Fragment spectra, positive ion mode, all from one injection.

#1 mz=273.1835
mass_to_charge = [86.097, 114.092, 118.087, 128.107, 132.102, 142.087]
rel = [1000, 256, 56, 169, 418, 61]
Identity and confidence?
By mass alone: 86.097 C5H12N+. Retention time: 0.5 min.

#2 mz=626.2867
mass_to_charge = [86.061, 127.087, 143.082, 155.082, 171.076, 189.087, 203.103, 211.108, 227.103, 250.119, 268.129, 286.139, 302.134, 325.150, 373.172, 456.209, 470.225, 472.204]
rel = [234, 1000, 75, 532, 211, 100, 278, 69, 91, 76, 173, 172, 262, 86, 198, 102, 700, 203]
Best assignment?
Ranked ion formulas (unconfirmed): C36H40N3O7+, score 0.10. By mass alone: 171.076 C7H11N2O3+, 155.082 C7H11N2O2+, 143.082 C6H11N2O2+, 127.087 C6H11N2O+, 86.061 C4H8NO+. Retention time: 0.7 min.

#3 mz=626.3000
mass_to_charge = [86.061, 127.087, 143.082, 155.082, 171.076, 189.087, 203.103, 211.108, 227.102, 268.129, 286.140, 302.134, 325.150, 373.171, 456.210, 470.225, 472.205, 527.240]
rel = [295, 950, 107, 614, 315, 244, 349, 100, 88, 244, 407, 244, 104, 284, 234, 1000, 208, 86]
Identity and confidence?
By mass alone: 171.076 C7H11N2O3+, 155.082 C7H11N2O2+, 143.082 C6H11N2O2+, 127.087 C6H11N2O+, 86.061 C4H8NO+. Retention time: 0.7 min.

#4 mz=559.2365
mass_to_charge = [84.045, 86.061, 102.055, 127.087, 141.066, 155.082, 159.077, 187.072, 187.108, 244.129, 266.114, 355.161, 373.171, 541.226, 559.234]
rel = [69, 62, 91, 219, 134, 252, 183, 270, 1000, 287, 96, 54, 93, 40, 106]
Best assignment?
By mass alone: 159.077 C6H11N2O3+, 155.082 C7H11N2O2+, 141.066 C6H9N2O2+, 127.087 C6H11N2O+, 102.055 C4H8NO2+, 86.061 C4H8NO+, 84.045 C4H6NO+. Retention time: 0.9 min.

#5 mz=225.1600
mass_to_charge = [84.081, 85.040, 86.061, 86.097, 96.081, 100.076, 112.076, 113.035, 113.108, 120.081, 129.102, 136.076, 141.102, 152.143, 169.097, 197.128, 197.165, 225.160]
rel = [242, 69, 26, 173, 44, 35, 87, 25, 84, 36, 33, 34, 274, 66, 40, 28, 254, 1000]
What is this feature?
Likely formula C12H20N2O2 ([M+H]+, ion C12H21N2O2+). Retention time: 0.9 min.
Fragment ions: 225.160: C12H21N2O2+ precursor; 197.165: C11H21N2O+ (CO lost); 197.128: C10H17N2O2+ (C2H4 lost); 169.097: C8H13N2O2+ (C4H8 lost); 152.143: C10H18N+ (C2H3NO2 lost); 141.102: C7H13N2O+ (C5H8O lost); 136.076: C8H10NO+ (C4H11NO lost); 129.102: C6H13N2O+ (C6H8O lost); 120.081: C8H10N+; 113.108: C6H13N2+; 113.035: C4H5N2O2+; 112.076: C6H10NO+; 100.076: C5H10NO+; 96.081: C6H10N+; 86.097: C5H12N+; 86.061: C4H8NO+; 85.040: C3H5N2O+; 84.081: C5H10N+

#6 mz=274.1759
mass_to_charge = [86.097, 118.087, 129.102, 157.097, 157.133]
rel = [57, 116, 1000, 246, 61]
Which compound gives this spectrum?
Tentatively Gly-Val-Val, CC(C)C(NC(=O)C(NC(=O)CN)C(C)C)C(=O)O or a related isomer (C12H23N3O4, [M+H]+). Retention time: 1.1 min.
Ranked candidates for C12H23N3O4 [M+H]+: Gly-Val-Val, CC(C)C(NC(=O)C(NC(=O)CN)C(C)C)C(=O)O: 0.62; none of these: 0.38
Fragment ions: 157.133: C8H17N2O+; 157.097: C7H13N2O2+; 129.102: C6H13N2O+; 118.087: C5H12NO2+; 86.097: C5H12N+

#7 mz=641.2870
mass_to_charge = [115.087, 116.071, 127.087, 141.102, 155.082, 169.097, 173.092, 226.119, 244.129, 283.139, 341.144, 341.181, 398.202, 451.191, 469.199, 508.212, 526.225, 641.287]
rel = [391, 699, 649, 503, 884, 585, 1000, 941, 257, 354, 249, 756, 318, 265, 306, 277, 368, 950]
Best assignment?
By mass alone: 173.092 C7H13N2O3+, 169.097 C8H13N2O2+, 155.082 C7H11N2O2+, 127.087 C6H11N2O+, 116.071 C5H10NO2+, 115.087 C5H11N2O+. Retention time: 1.2 min.

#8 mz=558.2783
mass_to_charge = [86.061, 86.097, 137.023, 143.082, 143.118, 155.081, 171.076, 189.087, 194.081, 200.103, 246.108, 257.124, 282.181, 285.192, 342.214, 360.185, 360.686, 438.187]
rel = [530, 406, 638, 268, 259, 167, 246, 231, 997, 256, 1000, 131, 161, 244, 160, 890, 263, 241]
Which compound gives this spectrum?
By mass alone: 171.076 C7H11N2O3+, 143.118 C7H15N2O+, 143.082 C6H11N2O2+, 86.097 C5H12N+, 86.061 C4H8NO+. Retention time: 1.2 min.

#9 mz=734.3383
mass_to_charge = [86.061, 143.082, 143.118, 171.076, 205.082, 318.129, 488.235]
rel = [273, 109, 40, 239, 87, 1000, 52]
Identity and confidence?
By mass alone: 171.076 C7H11N2O3+, 143.082 C6H11N2O2+, 86.061 C4H8NO+. Retention time: 1.3 min.

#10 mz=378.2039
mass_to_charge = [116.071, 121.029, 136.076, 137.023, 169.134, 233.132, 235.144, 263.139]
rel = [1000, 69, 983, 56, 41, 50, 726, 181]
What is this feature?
Tentatively Tyr-Val-Pro, CC(C)C(NC(=O)C(N)Cc1ccc(O)cc1)C(=O)N1CCCC1C(=O)O or a related isomer (C19H27N3O5, [M+H]+). Likely class: Carboxylic acids and derivatives. Retention time: 1.6 min.
Ranked candidates for C19H27N3O5 [M+H]+: Val-Tyr-Pro, CC(C)C(N)C(=O)NC(Cc1ccc(O)cc1)C(=O)N1CCCC1C(=O)O: 0.27; Tyr-Val-Pro, CC(C)C(NC(=O)C(N)Cc1ccc(O)cc1)C(=O)N1CCCC1C(=O)O: 0.20; none of these: 0.53
Fragment ions: 263.139: C14H19N2O3+; 235.144: C13H19N2O2+; 233.132: C18H17+; 169.134: C9H17N2O+; 137.023: C7H5O3+; 136.076: C8H10NO+; 121.029: C7H5O2+; 116.071: C5H10NO2+

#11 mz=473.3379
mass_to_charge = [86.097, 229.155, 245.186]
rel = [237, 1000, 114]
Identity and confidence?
Ranked ion formulas (unconfirmed): C28H45N2O4+, score 0.78. Assuming C28H45N2O4+: main product ions: 245.186 C12H25N2O3+, 229.155 C11H21N2O3+, 86.097 C5H12N+. Retention time: 1.8 min.

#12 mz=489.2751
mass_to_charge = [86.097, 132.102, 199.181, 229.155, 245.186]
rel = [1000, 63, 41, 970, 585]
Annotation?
Tentative composition C21H38N5O8+. The selected precursor is its M+1 isotope peak. Retention time: 2.2 min.

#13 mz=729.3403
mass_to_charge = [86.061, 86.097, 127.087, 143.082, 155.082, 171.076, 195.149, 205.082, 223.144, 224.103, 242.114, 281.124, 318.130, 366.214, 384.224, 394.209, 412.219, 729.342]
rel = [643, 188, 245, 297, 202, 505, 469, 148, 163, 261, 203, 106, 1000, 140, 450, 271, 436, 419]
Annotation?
Tentative composition C30H49N8O13+. Retention time: 2.3 min.
Fragment ions: 729.342: C30H49N8O13+ precursor; 242.114: C10H16N3O4+; 224.103: C10H14N3O3+; 223.144: C12H19N2O2+; 205.082: C7H13N2O5+; 195.149: C11H19N2O+; 171.076: C7H11N2O3+; 155.082: C7H11N2O2+; 143.082: C6H11N2O2+; 127.087: C6H11N2O+; 86.097: C5H12N+; 86.061: C4H8NO+

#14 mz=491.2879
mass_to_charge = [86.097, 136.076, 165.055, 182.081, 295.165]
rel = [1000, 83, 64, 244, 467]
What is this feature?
Ranked ion formulas (unconfirmed): C23H44N2O7P+, score 0.22. By mass alone: 136.076 C8H10NO+, 86.097 C5H12N+. Retention time: 2.5 min.

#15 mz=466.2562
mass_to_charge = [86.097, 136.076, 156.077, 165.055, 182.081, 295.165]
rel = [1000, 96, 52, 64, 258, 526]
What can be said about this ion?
Tentative composition C23H36N3O7+. Retention time: 2.5 min.
Fragment ions: 295.165: C15H23N2O4+; 182.081: C9H12NO3+; 165.055: C9H9O3+; 156.077: C6H10N3O2+; 136.076: C8H10NO+; 86.097: C5H12N+

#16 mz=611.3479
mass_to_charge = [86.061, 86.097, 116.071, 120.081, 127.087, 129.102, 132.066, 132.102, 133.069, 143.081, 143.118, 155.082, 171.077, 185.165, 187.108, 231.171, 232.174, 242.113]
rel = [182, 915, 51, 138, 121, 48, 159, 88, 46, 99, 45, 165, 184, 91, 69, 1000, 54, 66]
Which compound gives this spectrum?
Ranked ion formulas (unconfirmed): C30H51N4O7S+, score 0.11. By mass alone: 171.077 C7H11N2O3+, 155.082 C7H11N2O2+, 143.081 C6H11N2O2+, 132.102 C6H14NO2+, 132.066 C5H10NO3+, 127.087 C6H11N2O+, 120.081 C8H10N+, 116.071 C5H10NO2+, 86.097 C5H12N+, 86.061 C4H8NO+. Retention time: 2.9 min.

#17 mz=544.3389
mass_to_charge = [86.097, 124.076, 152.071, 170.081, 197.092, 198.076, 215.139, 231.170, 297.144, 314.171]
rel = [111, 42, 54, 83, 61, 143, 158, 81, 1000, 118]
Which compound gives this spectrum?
Ranked ion formulas (unconfirmed): C30H46N3O6+, score 0.59. Assuming C30H46N3O6+: fragment formulas: 314.171 C14H24N3O5+, 297.144 C14H21N2O5+, 231.170 C11H23N2O3+, 215.139 C10H19N2O3+, 198.076 C9H12NO4+, 197.092 C9H13N2O3+, 170.081 C8H12NO3+, 152.071 C8H10NO2+, 124.076 C7H10NO+, 86.097 C5H12N+. Retention time: 2.9 min.

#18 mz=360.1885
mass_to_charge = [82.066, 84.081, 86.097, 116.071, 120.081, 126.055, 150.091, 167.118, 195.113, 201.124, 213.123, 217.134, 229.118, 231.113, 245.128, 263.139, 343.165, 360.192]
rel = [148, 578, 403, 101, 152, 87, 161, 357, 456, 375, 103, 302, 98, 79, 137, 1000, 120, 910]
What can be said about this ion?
By mass alone: 150.091 C9H12NO+, 126.055 C6H8NO2+, 120.081 C8H10N+, 116.071 C5H10NO2+, 86.097 C5H12N+, 84.081 C5H10N+, 82.066 C5H8N+. Retention time: 3.0 min.

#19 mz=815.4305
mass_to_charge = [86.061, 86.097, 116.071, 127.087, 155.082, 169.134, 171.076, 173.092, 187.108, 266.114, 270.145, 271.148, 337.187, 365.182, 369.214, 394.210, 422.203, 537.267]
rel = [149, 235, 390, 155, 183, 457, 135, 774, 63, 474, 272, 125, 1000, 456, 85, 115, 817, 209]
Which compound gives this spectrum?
By mass alone: 173.092 C7H13N2O3+, 171.076 C7H11N2O3+, 169.134 C9H17N2O+, 155.082 C7H11N2O2+, 127.087 C6H11N2O+, 116.071 C5H10NO2+, 86.097 C5H12N+, 86.061 C4H8NO+. Retention time: 3.0 min.

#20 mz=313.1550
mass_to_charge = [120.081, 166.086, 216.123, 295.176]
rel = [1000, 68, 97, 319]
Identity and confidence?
[M+H]+ of C18H20N2O3; probably Phe-Phe, NC(Cc1ccccc1)C(=O)NC(Cc1ccccc1)C(=O)O or a near isomer. Retention time: 3.2 min.
Ranked candidates for C18H20N2O3 [M+H]+: Phe-Phe, NC(Cc1ccccc1)C(=O)NC(Cc1ccccc1)C(=O)O: 0.82; none of these: 0.18
Fragment ions: 166.086: C9H12NO2+; 120.081: C8H10N+

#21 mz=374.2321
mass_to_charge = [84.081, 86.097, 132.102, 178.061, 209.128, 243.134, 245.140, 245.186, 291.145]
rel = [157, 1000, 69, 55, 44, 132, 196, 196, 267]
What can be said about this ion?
By mass alone: 132.102 C6H14NO2+, 86.097 C5H12N+, 84.081 C5H10N+. Retention time: 3.5 min.

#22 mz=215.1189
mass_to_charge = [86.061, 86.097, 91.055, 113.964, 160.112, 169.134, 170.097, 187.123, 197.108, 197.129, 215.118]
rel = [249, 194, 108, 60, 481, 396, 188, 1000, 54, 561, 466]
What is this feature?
Tentative composition C13H15N2O+. Possibly formed in the source. Retention time: 3.6 min.
Fragment ions: 215.118: C13H15N2O+ precursor; 197.108: C13H13N2+ (H2O lost); 187.123: C12H15N2+ (CO lost); 170.097: C12H12N+ (CH3NO lost); 160.112: C11H14N+ (C2HNO lost); 91.055: C7H7+; 86.061: C4H8NO+

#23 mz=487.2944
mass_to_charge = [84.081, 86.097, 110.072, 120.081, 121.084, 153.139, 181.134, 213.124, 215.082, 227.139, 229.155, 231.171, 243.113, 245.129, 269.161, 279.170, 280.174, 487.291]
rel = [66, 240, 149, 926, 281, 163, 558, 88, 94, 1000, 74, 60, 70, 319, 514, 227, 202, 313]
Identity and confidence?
By mass alone: 153.139 C9H17N2+, 120.081 C8H10N+, 86.097 C5H12N+, 84.081 C5H10N+. Retention time: 3.6 min.

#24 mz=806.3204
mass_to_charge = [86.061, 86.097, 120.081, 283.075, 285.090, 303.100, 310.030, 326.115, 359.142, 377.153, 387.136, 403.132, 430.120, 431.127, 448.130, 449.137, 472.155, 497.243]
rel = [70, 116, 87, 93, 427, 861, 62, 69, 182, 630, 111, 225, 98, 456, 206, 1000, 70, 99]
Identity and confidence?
By mass alone: 120.081 C8H10N+, 86.097 C5H12N+, 86.061 C4H8NO+. Retention time: 3.8 min.

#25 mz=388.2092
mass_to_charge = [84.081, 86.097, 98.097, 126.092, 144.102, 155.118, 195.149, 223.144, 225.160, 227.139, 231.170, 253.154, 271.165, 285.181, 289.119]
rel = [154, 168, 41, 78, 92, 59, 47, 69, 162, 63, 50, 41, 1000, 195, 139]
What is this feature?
Ranked ion formulas (unconfirmed): C17H30N3O7+, score 0.09. By mass alone: 155.118 C8H15N2O+, 144.102 C7H14NO2+, 126.092 C7H12NO+, 86.097 C5H12N+, 84.081 C5H10N+. Retention time: 3.8 min.

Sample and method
Sample origin: Alteromonas
Instrument: Q Exactive
Preparation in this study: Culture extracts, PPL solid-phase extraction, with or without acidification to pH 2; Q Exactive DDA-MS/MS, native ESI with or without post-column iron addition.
Medium: iron-free medium
Method: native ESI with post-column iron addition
Genotype: wild type
Extract: PPL SPE, acidified to pH 2
Project: Altermonas Iron Limiting Media Metabolomic Profling
Repository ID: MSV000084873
